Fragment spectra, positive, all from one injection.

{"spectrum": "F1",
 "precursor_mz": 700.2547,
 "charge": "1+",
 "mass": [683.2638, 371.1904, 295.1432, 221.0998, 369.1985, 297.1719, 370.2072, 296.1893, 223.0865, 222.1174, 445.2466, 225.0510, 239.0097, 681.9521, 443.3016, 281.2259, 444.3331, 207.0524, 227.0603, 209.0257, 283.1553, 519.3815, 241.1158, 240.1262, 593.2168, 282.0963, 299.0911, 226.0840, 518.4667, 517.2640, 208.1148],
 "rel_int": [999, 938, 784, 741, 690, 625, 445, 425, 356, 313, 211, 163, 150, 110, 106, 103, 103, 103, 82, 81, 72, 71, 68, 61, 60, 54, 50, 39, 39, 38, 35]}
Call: Likely siloxane background ion. This scan alone may not settle the call. Eluted at 63.7 min.

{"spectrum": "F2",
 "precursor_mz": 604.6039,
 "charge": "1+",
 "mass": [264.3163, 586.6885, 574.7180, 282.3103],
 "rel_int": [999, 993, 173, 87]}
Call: Tentative composition C40H78NO2+. This scan alone may not settle the call. Much of the strong signal is not assigned to this ion. Eluted at 63.8 min.

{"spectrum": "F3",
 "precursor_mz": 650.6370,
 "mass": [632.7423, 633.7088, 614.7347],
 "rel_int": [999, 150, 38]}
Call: Likely inorganic or metal-containing ion. Eluted at 63.9 min.

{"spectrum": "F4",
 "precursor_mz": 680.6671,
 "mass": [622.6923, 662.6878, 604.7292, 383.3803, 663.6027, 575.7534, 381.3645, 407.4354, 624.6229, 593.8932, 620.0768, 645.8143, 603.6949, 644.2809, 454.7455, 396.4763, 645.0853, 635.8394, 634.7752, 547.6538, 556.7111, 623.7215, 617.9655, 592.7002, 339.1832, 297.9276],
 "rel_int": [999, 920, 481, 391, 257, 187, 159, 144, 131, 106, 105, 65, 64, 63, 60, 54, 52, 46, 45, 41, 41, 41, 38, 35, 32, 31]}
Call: Likely inorganic or metal-containing ion. Eluted at 64.0 min.

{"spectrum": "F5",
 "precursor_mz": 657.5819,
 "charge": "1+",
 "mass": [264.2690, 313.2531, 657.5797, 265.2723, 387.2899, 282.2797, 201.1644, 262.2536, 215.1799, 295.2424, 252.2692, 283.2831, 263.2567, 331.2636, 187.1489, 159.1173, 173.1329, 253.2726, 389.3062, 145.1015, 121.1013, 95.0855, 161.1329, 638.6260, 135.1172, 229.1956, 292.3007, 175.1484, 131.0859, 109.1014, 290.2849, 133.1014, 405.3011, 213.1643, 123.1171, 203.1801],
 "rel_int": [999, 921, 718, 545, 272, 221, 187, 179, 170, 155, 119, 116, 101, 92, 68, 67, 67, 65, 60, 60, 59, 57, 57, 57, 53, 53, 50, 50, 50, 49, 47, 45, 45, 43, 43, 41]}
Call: Fragments with one fitting formula: 173.1329 C13H17+, 161.1329 C12H17+, 159.1173 C12H15+, 145.1015 C11H13+, 135.1172 C10H15+, 121.1013 C9H13+, 95.0855 C7H11+. Eluted at 64.1 min.

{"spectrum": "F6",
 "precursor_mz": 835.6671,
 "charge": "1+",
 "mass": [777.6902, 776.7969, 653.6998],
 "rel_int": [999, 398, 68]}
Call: Ion formula C47H93N2NaO6P+; adduct and structure open. This scan alone may not settle the call. Much of the strong signal is not assigned to this ion. Eluted at 64.1 min.

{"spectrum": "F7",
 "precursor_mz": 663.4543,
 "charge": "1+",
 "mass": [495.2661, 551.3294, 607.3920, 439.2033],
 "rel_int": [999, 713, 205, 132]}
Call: [M+H]+ of C42H63O4P, probably Tris(2,4-di-tert-butylphenyl)phosphate, CC(C)(C)c1ccc(OP(=O)(Oc2ccc(C(C)(C)C)cc2C(C)(C)C)Oc2ccc(C(C)(C)C)cc2C(C)(C)C)c(C(C)(C)C)c1. Likely class: Organic phosphoric acids and derivatives. Eluted at 64.7 min.
Structure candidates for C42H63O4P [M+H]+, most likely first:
0.80 Tris(2,4-di-tert-butylphenyl)phosphate, CC(C)(C)c1ccc(OP(=O)(Oc2ccc(C(C)(C)C)cc2C(C)(C)C)Oc2ccc(C(C)(C)C)cc2C(C)(C)C)c(C(C)(C)C)c1
0.04 tris(3,5-ditert-butylphenyl) phosphate, CC(C)(C)c1cc(OP(=O)(Oc2cc(C(C)(C)C)cc(C(C)(C)C)c2)Oc2cc(C(C)(C)C)cc(C(C)(C)C)c2)cc(C(C)(C)C)c1
0.16 none of these
Peaks:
439.2033 C26H32O4P+
495.2661 C30H40O4P+
551.3294 C34H48O4P+
607.3920 C38H56O4P+ (C4H8 lost)

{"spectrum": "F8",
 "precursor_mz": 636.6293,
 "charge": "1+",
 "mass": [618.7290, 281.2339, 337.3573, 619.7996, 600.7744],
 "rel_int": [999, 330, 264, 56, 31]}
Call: Tentative composition C41H82NO3+. Much of the strong signal is not assigned to this ion. Eluted at 64.8 min.

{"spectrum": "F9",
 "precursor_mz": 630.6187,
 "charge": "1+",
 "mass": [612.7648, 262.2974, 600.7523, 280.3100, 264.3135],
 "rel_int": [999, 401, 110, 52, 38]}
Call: Tentative composition C42H80NO2+. This scan alone may not settle the call. Much of the strong signal is not assigned to this ion. Eluted at 64.8 min.

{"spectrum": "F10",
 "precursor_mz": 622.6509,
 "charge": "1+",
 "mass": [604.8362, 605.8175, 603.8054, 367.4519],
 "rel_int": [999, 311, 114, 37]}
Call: Tentative composition C41H84NO2+. Eluted at 64.9 min.

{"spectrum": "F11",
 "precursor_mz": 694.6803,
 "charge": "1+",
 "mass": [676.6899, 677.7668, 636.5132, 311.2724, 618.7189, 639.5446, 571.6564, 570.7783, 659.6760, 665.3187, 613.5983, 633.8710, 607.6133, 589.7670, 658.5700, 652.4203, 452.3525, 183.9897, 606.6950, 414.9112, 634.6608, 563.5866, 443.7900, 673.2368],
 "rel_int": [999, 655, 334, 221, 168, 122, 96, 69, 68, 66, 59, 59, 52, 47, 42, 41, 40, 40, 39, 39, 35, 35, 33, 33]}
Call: Likely inorganic or metal-containing ion. Eluted at 65.0 min.

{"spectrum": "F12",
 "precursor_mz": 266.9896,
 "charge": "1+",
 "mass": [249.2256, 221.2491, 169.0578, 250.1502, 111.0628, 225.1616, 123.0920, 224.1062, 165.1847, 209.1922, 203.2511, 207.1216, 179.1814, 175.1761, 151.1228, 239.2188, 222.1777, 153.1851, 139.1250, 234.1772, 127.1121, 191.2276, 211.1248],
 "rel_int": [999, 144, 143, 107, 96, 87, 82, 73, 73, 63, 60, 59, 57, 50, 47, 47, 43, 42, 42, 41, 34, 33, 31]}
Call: Likely inorganic or metal-containing ion. This scan alone may not settle the call. Eluted at 65.0 min.

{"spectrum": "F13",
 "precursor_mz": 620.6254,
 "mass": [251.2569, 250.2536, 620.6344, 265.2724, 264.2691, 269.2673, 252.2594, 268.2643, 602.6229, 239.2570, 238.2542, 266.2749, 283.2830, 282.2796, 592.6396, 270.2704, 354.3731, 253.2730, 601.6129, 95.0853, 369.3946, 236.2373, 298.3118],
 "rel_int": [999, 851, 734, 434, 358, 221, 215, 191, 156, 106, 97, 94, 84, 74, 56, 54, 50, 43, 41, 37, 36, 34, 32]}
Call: Tentative composition C41H80NO2+. What was isolated is the M+2 isotope of that ion. Eluted at 65.0 min.

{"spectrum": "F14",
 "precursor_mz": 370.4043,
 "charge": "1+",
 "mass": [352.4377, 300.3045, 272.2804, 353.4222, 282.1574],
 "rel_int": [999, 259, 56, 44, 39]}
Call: Tentative composition C24H52NO+. This scan alone may not settle the call. Much of the strong signal is not assigned to this ion. Eluted at 65.2 min.

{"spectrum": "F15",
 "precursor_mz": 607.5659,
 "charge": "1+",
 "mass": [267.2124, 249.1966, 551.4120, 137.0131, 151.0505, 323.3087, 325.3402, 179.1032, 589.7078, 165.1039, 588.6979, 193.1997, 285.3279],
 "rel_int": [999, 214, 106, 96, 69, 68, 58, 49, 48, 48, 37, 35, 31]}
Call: Ion formula C39H75O4+; adduct and structure open. This scan alone may not settle the call. Eluted at 65.2 min.

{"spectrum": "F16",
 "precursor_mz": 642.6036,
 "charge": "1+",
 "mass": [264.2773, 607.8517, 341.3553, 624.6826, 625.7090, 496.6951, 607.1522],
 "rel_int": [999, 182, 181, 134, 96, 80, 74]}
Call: Tentative composition C39H80NO5+. This scan alone may not settle the call. Much of the strong signal is not assigned to this ion. Eluted at 65.3 min.

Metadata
Organism: Homo sapiens
Acquired on: LTQ Orbitrap Velos
Preparation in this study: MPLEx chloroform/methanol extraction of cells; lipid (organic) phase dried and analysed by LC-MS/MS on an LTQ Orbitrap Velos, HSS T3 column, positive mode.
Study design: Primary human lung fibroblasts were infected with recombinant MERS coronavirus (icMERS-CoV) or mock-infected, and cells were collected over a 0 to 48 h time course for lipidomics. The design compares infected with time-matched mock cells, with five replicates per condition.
Run details: treatment: mock infection (no virus); time: 12 h; material: primary lung fibroblasts; method: lipidomics LC-MS/MS, positive mode, HSS T3, LTQ Orbitrap Velos
Title: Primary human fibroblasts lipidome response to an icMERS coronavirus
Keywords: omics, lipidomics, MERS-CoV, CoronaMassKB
